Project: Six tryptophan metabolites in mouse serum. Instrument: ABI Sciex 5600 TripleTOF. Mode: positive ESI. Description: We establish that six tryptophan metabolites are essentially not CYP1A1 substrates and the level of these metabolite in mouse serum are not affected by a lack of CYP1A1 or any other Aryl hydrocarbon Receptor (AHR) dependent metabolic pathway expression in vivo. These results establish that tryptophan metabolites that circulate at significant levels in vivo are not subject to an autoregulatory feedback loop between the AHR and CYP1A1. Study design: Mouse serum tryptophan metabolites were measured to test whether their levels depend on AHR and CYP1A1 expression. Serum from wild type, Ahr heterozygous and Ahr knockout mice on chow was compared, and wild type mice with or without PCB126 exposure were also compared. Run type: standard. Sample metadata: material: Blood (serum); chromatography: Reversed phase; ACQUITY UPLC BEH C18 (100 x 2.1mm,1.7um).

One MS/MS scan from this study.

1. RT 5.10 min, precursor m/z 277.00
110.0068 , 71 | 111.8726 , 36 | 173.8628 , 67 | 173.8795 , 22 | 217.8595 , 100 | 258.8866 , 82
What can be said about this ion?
Reads as inorganic or metal-containing ion. This scan alone may not settle the call. Confidence 0.78.
